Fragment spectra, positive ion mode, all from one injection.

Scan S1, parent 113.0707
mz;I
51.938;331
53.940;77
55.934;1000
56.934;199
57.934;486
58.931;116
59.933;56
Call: Tentative composition C5H9N2O+. This ion alone may not settle the call. Much of the strong signal is not assigned to this ion. It comes off at 0.4 min.

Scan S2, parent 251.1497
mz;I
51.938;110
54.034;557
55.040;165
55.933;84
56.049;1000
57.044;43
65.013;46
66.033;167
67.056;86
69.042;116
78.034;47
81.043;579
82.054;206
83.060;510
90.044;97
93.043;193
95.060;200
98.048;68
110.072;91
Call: By mass alone: 83.060 C4H7N2+, 56.049 C3H6N+, 54.034 C3H4N+. Tentative formulas, best first: C12H19N4O2+ 0.13. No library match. It comes off at 0.6 min.

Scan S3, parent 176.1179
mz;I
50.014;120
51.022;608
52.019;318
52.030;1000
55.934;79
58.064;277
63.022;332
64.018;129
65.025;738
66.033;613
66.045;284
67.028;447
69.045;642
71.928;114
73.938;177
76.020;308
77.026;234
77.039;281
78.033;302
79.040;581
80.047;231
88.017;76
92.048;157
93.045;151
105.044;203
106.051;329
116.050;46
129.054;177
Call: Fragment formulas: 69.045 C3H5N2+, 66.033 C4H4N+. Tentative composition C10H14N3+. Confidence 0.63. It comes off at 0.8 min.

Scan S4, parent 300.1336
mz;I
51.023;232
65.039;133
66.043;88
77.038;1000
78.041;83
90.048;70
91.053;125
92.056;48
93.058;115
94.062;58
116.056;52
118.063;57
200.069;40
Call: Assigned ions: 77.038 C6H5+, 65.039 C5H5+, 51.023 C4H3+. C16H18N3O3+; most likely C16H17N3O3 as [M+H]+. No structure assigned. Confidence 0.75. It comes off at 0.8 min.

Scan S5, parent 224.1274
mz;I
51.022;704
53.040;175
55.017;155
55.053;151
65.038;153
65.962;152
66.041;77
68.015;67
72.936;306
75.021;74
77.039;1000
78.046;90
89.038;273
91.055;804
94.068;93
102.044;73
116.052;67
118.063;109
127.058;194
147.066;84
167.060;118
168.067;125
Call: Peaks explained: 91.055 C7H7+, 77.039 C6H5+. Tentative composition C12H18NO3+. Confidence 0.81. It comes off at 0.8 min.

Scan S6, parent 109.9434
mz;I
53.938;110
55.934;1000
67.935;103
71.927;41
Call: Reads as inorganic or metal-containing ion. Confidence 0.80. It comes off at 0.8 min.

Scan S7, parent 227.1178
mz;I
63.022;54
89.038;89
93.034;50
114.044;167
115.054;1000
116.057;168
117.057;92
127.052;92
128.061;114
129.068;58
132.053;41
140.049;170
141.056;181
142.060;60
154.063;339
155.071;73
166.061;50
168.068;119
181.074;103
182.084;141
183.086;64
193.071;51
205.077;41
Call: Tentative formulas, best first: C14H15N2O+ 0.74. The first would be C14H14N2O as [M+H]+. If C14H15N2O+: fragment formulas: 181.074 C12H9N2+, 154.063 C11H8N+, 140.049 C10H6N+, 129.068 C10H9+, 115.054 C9H7+, 89.038 C7H5+. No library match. It comes off at 1.0 min.

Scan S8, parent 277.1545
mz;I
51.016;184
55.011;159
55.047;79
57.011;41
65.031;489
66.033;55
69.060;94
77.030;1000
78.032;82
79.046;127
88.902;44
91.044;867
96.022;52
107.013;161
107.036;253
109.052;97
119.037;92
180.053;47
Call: Composition C15H21N2O3+; not identified further. This scan alone may not settle the call. Much of the strong signal is not assigned to this ion. It comes off at 1.1 min.

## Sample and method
Organism: Antarctic bacteria
MS platform: Agilent QTOF
Preparation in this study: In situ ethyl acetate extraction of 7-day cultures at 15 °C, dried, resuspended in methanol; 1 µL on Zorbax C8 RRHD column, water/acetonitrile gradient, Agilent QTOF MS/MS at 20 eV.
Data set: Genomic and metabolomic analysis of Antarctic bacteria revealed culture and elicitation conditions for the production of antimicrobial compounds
Keywords: Metabolome, Antarctic, Bacteria
